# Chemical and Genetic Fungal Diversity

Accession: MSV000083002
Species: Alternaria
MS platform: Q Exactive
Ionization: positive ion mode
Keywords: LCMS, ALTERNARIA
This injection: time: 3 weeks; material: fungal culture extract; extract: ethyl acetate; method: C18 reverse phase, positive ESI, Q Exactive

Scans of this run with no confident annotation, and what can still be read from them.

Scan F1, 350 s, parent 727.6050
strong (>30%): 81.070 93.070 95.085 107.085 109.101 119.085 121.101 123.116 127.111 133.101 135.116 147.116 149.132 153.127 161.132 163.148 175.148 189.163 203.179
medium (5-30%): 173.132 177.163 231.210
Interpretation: Ranked ion formulas (unconfirmed): C43H83O8+, score 0.54. Top candidate: [M+H]+ of C43H82O8. Under C43H83O8+: fragments: 231.210 C17H27+, 203.179 C15H23+, 189.163 C14H21+, 177.163 C13H21+, 175.148 C13H19+, 173.132 C13H17+, 163.148 C12H19+, 161.132 C12H17+, 153.127 C10H17O+, 149.132 C11H17+, 147.116 C11H15+, 135.116 C10H15+, 133.101 C10H13+, 127.111 C8H15O+, 123.116 C9H15+, 119.085 C9H11+, 109.101 C8H13+, 107.085 C8H11+, 95.085 C7H11+, 93.070 C7H9+, 81.070 C6H9+.

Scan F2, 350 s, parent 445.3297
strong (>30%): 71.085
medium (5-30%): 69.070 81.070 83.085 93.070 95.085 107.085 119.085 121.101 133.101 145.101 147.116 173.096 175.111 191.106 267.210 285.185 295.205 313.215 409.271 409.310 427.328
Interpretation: Ion C28H45O4+, likely [M+H]+ of C28H44O4; structure open. Likely class: Steroids and steroid derivatives. (p = 0.82).
Annotated peaks: 69.070 C5H9+; 71.085 C5H11+; 81.070 C6H9+; 83.085 C6H11+; 93.070 C7H9+; 95.085 C7H11+; 107.085 C8H11+; 119.085 C9H11+; 133.101 C10H13+; 145.101 C11H13+; 147.116 C11H15+; 173.096 C12H13O+; 175.111 C12H15O+; 191.106 C12H15O2+; 267.210 C20H27+; 285.185 C19H25O2+; 313.215 C21H29O2+; 409.310 C28H41O2+

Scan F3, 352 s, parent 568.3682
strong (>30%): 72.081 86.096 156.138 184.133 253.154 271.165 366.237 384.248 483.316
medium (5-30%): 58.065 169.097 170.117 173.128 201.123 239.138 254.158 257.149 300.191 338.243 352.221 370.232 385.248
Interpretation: Ranked ion formulas (unconfirmed): C28H50N5O7+, score 0.56. Top candidate: [M+H]+ of C28H49N5O7. Under C28H50N5O7+: fragment formulas: 483.316 C24H43N4O6+, 384.248 C19H34N3O5+, 370.232 C18H32N3O5+, 366.237 C19H32N3O4+, 352.221 C18H30N3O4+, 338.243 C18H32N3O3+, 300.191 C14H26N3O4+, 271.165 C13H23N2O4+, 257.149 C12H21N2O4+, 253.154 C13H21N2O3+, 239.138 C12H19N2O3+, 201.123 C9H17N2O3+, 184.133 C10H18NO2+, 173.128 C8H17N2O2+, 170.117 C9H16NO2+, 169.097 C8H13N2O2+, 156.138 C9H18NO+, 86.096 C5H12N+, 72.081 C4H10N+, 58.065 C3H8N+.

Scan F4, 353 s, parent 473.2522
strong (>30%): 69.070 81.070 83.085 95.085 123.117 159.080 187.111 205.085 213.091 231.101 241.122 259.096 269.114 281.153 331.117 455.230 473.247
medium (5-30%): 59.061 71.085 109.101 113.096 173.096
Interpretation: Ranked ion formulas (unconfirmed): C27H37O7+, score 0.75. Under C27H37O7+: fragments: 331.117 C18H19O6+, 281.153 C19H21O2+, 259.096 C15H15O4+, 241.122 C16H17O2+, 231.101 C14H15O3+, 213.091 C14H13O2+, 205.085 C12H13O3+, 187.111 C13H15O+, 173.096 C12H13O+, 159.080 C11H11O+, 123.117 C9H15+, 113.096 C7H13O+, 109.101 C8H13+, 95.085 C7H11+, 83.085 C6H11+, 81.070 C6H9+, 71.085 C5H11+, 69.070 C5H9+.

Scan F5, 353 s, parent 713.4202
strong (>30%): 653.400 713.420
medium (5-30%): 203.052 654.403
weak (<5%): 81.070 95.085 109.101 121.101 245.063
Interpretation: Precursor loses C2H4O2 to 653.400. Small ions: 109.101 C8H13+.

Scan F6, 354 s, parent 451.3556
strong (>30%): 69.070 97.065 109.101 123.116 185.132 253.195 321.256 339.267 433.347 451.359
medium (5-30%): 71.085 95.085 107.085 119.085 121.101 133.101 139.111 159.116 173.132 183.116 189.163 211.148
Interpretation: Small ions: 173.132 C13H17+, 159.116 C12H15+, 139.111 C9H15O+, 133.101 C10H13+, 123.116 C9H15+, 119.085 C9H11+, 109.101 C8H13+, 107.085 C8H11+, 97.065 C6H9O+, 95.085 C7H11+, 71.085 C5H11+, 69.070 C5H9+.

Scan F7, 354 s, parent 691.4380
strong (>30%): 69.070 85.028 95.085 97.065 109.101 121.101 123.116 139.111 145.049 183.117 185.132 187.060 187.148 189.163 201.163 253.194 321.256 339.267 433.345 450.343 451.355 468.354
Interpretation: Small ions: 145.049 C6H9O4+, 139.111 C9H15O+, 123.116 C9H15+, 109.101 C8H13+, 97.065 C6H9O+, 95.085 C7H11+, 85.028 C4H5O2+, 69.070 C5H9+.

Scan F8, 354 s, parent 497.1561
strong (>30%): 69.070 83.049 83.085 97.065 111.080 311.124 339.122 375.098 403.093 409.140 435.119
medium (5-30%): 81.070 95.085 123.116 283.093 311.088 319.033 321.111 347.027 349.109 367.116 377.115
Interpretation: Ranked ion formulas (unconfirmed): C28H26NaO7+, score 0.28. Small ions: 123.116 C9H15+, 111.080 C7H11O+, 97.065 C6H9O+, 95.085 C7H11+, 83.085 C6H11+, 83.049 C5H7O+, 81.070 C6H9+, 69.070 C5H9+.

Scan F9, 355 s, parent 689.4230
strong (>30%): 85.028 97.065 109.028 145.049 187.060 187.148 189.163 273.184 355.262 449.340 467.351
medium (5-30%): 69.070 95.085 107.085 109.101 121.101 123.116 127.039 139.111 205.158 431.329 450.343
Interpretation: Ion formula probably C39H61O10+. (p = 0.76).
Annotated peaks: 69.070 C5H9+; 85.028 C4H5O2+; 95.085 C7H11+; 97.065 C6H9O+; 107.085 C8H11+; 109.028 C6H5O2+; 109.101 C8H13+; 123.116 C9H15+; 127.039 C6H7O3+; 139.111 C9H15O+; 145.049 C6H9O4+; 187.060 C8H11O5+; 187.148 C14H19+; 189.163 C14H21+; 205.158 C14H21O+; 273.184 C18H25O2+; 355.262 C24H35O2+; 431.329 C31H43O+; 449.340 C31H45O2+; 467.351 C31H47O3+

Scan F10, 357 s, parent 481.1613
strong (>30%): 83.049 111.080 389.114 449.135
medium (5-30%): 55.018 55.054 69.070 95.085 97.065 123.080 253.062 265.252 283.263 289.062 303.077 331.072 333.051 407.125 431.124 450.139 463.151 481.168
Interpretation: Ion C24H30ClO8+, likely [M+H]+ of C24H29ClO8; structure open. (p = 0.88).
Annotated peaks: 55.018 C3H3O+; 55.054 C4H7+; 69.070 C5H9+; 83.049 C5H7O+; 95.085 C7H11+; 97.065 C6H9O+; 111.080 C7H11O+; 123.080 C8H11O+; 253.062 C13H14ClO3+; 289.062 C16H14ClO3+; 303.077 C17H16ClO3+; 331.072 C18H16ClO4+; 333.051 C17H14ClO5+; 389.114 C21H22ClO5+; 407.125 C21H24ClO6+; 431.124 C23H24ClO6+; 449.135 C23H26ClO7+; 463.151 C24H28ClO7+

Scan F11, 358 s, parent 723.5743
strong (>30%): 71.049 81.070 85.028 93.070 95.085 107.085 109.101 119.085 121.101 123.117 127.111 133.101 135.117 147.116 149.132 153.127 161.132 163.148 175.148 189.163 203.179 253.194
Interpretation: Ranked ion formulas (unconfirmed): C43H79O8+, score 0.81. Top candidate: [M+H]+ of C43H78O8. Under C43H79O8+: fragments: 253.194 C19H25+, 203.179 C15H23+, 189.163 C14H21+, 175.148 C13H19+, 163.148 C12H19+, 161.132 C12H17+, 153.127 C10H17O+, 149.132 C11H17+, 147.116 C11H15+, 135.117 C10H15+, 133.101 C10H13+, 127.111 C8H15O+, 123.117 C9H15+, 119.085 C9H11+, 109.101 C8H13+, 107.085 C8H11+, 95.085 C7H11+, 93.070 C7H9+, 85.028 C4H5O2+, 81.070 C6H9+, 71.049 C4H7O+.

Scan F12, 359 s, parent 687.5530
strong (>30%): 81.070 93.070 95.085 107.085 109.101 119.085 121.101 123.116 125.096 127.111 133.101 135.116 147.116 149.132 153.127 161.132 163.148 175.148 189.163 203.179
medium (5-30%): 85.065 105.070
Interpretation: Ranked ion formulas (unconfirmed): C43H75O6+, score 0.73. Top candidate: [M+H]+ of C43H74O6. Under C43H75O6+: main product ions: 203.179 C15H23+, 189.163 C14H21+, 175.148 C13H19+, 163.148 C12H19+, 161.132 C12H17+, 153.127 C10H17O+, 149.132 C11H17+, 147.116 C11H15+, 135.116 C10H15+, 133.101 C10H13+, 127.111 C8H15O+, 125.096 C8H13O+, 123.116 C9H15+, 119.085 C9H11+, 109.101 C8H13+, 107.085 C8H11+, 105.070 C8H9+, 95.085 C7H11+, 93.070 C7H9+, 85.065 C5H9O+, 81.070 C6H9+.

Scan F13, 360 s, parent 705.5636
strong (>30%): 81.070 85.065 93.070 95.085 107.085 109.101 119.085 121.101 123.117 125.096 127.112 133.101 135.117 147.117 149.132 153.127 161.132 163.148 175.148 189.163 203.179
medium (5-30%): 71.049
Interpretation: Ranked ion formulas (unconfirmed): C43H77O7+, score 0.81. Top candidate: [M+H]+ of C43H76O7. Under C43H77O7+: main product ions: 203.179 C15H23+, 189.163 C14H21+, 175.148 C13H19+, 163.148 C12H19+, 161.132 C12H17+, 153.127 C10H17O+, 149.132 C11H17+, 147.117 C11H15+, 135.117 C10H15+, 133.101 C10H13+, 127.112 C8H15O+, 125.096 C8H13O+, 123.117 C9H15+, 119.085 C9H11+, 109.101 C8H13+, 107.085 C8H11+, 95.085 C7H11+, 93.070 C7H9+, 85.065 C5H9O+, 81.070 C6H9+, 71.049 C4H7O+.

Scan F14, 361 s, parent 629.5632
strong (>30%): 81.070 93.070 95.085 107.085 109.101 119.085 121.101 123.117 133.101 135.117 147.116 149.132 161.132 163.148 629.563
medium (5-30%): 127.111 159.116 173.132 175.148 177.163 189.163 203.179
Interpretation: Ranked ion formulas (unconfirmed): C45H73O+, score 0.82. Top candidate: [M+H]+ of C45H72O. Under C45H73O+: assigned ions: 203.179 C15H23+, 189.163 C14H21+, 177.163 C13H21+, 175.148 C13H19+, 173.132 C13H17+, 163.148 C12H19+, 161.132 C12H17+, 159.116 C12H15+, 149.132 C11H17+, 147.116 C11H15+, 135.117 C10H15+, 133.101 C10H13+, 127.111 C8H15O+, 123.117 C9H15+, 119.085 C9H11+, 109.101 C8H13+, 107.085 C8H11+, 95.085 C7H11+, 93.070 C7H9+, 81.070 C6H9+.

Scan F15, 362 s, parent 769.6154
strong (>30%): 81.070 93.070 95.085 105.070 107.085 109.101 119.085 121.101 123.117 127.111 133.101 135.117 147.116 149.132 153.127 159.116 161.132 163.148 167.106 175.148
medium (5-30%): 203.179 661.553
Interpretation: Small ions: 163.148 C12H19+, 161.132 C12H17+, 159.116 C12H15+, 153.127 C10H17O+, 149.132 C11H17+, 147.116 C11H15+, 135.117 C10H15+, 133.101 C10H13+, 127.111 C8H15O+, 123.117 C9H15+, 119.085 C9H11+, 109.101 C8H13+, 107.085 C8H11+, 105.070 C8H9+, 95.085 C7H11+, 93.070 C7H9+, 81.070 C6H9+.
